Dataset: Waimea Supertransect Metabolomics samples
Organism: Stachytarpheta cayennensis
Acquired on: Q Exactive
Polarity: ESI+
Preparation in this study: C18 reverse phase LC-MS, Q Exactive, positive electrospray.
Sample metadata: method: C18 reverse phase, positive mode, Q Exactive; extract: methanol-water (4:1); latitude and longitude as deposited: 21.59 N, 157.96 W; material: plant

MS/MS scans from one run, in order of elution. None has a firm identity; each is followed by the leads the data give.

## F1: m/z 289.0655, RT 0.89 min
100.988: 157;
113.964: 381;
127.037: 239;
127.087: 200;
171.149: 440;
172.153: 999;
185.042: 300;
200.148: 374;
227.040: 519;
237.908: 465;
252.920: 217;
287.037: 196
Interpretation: Low-mass fragments fit 127.087 C6H11N2O+. No formula scored well. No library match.

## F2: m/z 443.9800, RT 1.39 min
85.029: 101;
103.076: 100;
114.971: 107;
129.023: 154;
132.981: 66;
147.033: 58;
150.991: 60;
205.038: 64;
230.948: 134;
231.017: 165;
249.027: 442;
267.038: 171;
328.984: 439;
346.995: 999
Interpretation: Low-mass fragments fit 103.076 C5H11O2+, 85.029 C4H5O2+. No formula scored well. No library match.

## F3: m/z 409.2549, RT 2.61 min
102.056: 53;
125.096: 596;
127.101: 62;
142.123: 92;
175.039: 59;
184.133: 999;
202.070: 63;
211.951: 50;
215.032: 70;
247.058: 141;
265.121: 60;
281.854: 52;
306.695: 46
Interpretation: Low-mass fragments fit 142.123 C8H16NO+, 125.096 C8H13O+, 102.056 C4H8NO2+. No formula scored well. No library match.

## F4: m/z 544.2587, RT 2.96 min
79.055: 63 C6H7+;
81.070: 77 C6H9+;
85.029: 78 C4H5O2+;
91.055: 72 C7H7+;
93.070: 616 C7H9+;
95.086: 84 C7H11+;
97.029: 26;
105.070: 44 C8H9+;
107.086: 959 C8H11+;
127.039: 30;
135.117: 999 C10H15+;
137.132: 38;
145.049: 26;
153.127: 152 C10H17O+
Interpretation: Best ion formula, uncertain: C22H42NO14+. Another ion of the same compound would help confirm this. Confidence 0.90.

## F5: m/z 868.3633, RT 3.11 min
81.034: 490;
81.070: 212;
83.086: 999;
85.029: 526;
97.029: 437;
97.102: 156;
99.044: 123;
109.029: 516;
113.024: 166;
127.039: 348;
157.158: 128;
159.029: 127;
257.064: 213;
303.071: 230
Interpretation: Low-mass fragments fit 159.029 C6H7O5+, 157.158 C10H21O+, 127.039 C6H7O3+, 113.024 C5H5O3+, 109.029 C6H5O2+, 99.044 C5H7O2+, 97.102 C7H13+, 97.029 C5H5O2+, 85.029 C4H5O2+, 83.086 C6H11+, 81.070 C6H9+, 81.034 C5H5O+. No formula scored well. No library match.

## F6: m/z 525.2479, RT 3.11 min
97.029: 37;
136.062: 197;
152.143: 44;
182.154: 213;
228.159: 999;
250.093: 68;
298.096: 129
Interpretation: Low-mass fragments fit 136.062 C5H6N5+. Possible markers: 136.062 (protonated adenine). Tentative formulas, best first: C23H37N6O6S+, score 0.09. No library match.

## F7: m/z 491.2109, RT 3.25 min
81.070: 221 C6H9+;
83.086: 999 C6H11+;
85.029: 446 C4H5O2+;
85.102: 216 C6H13+;
97.102: 152 C7H13+;
103.039: 212 C4H7O3+;
113.024: 57 C5H5O3+;
131.034: 169 C5H7O4+;
143.034: 63 C6H7O4+;
157.159: 96 C10H21O+;
159.029: 290 C6H7O5+;
167.143: 183 C11H19O+;
177.040: 65 C6H9O6+;
491.209: 90 C22H35O12+ (precursor)
Interpretation: Best ion formula, uncertain: C22H35O12+. Confidence 0.80.

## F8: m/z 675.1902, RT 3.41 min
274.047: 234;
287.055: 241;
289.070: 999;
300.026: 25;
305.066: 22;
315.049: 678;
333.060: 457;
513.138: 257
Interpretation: Precursor loses C6H10O5 to 513.138. Tentative formulas, best first: C26H36N4O15P+, score 0.09. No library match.

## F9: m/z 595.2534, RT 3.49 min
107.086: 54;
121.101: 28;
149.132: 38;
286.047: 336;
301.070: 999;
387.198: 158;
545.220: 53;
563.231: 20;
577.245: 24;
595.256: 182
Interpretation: Low-mass fragments fit 107.086 C8H11+. No formula scored well. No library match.

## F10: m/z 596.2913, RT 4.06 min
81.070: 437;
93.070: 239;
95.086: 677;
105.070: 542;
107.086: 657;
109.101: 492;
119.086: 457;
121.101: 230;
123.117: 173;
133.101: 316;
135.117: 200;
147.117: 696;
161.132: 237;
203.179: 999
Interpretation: Tentative formulas, best first: C26H46NO14+, score 0.85. If right, neutral C26H42O14, [M+NH4]+. Under C26H46NO14+: assigned ions: 203.179 C15H23+, 161.132 C12H17+, 147.117 C11H15+, 135.117 C10H15+, 133.101 C10H13+, 123.117 C9H15+, 121.101 C9H13+, 119.086 C9H11+, 109.101 C8H13+, 107.086 C8H11+, 105.070 C8H9+, 95.086 C7H11+, 93.070 C7H9+, 81.070 C6H9+. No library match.

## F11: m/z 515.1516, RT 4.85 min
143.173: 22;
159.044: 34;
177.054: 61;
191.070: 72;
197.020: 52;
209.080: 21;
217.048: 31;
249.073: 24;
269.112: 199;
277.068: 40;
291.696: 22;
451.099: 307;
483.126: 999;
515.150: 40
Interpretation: Precursor loses CH4O to 483.126. No formula scored well. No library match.

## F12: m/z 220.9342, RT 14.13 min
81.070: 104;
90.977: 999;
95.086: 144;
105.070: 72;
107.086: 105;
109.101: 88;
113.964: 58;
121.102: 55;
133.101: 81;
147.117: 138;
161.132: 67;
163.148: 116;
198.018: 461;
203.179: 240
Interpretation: No formula scored well. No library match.
